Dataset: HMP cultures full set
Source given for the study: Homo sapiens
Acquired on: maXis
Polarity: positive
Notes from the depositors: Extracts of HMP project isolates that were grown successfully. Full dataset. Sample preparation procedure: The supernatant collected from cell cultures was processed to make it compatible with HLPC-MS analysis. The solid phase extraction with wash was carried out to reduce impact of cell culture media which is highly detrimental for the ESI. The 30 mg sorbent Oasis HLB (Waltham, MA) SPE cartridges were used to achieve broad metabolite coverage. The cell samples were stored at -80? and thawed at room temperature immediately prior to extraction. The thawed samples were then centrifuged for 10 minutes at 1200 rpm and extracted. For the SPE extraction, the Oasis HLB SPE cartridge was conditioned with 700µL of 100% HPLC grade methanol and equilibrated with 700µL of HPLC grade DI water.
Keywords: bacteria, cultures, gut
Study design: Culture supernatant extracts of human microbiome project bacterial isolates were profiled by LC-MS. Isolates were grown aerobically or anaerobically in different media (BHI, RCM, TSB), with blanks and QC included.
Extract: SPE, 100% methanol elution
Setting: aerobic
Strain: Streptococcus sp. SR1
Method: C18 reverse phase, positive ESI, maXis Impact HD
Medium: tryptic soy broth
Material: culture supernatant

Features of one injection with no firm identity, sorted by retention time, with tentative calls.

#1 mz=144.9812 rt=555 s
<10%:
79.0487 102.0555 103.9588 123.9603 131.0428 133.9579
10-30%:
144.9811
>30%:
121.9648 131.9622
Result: Reads as inorganic or metal-containing ion.

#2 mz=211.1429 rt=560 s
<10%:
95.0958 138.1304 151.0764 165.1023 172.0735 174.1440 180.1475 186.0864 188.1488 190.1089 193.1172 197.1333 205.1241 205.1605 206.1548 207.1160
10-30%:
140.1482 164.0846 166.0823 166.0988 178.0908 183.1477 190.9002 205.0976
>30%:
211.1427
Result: Ion formula C11H19N2O2+; adduct and structure open. A better scan would help confirm this.

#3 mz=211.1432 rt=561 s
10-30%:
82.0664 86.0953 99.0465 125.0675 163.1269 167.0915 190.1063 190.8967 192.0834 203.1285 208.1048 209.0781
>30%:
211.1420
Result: Tentative composition C11H19N2O2+. A better scan would help confirm this.

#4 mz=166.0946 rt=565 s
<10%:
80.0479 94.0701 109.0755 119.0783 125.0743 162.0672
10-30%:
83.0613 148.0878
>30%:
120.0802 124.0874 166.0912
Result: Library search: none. No confident formula. By mass alone: 83.0613 C4H7N2+.

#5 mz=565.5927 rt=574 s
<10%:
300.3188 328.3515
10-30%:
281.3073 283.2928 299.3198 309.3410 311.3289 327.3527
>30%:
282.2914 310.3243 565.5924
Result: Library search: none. Tentative formulas, best first: C38H77O2+, score 0.62. Top candidate: [M+H]+ of C38H76O2.

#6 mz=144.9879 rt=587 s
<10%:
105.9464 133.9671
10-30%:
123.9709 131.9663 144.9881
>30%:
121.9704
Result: Reads as inorganic or metal-containing ion.

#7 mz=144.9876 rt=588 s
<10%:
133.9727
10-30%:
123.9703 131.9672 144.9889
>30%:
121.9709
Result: Reads as inorganic or metal-containing ion. A better scan would help confirm this.

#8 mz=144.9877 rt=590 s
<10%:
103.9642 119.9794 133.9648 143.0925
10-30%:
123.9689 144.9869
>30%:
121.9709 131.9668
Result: Reads as inorganic or metal-containing ion.

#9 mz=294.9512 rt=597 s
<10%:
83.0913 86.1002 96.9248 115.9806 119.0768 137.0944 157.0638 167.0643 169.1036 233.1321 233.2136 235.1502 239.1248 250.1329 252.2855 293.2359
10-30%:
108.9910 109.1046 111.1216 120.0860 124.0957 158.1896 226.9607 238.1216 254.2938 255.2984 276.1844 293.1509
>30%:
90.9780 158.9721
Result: Reads as inorganic or metal-containing ion. A better scan would help confirm this.
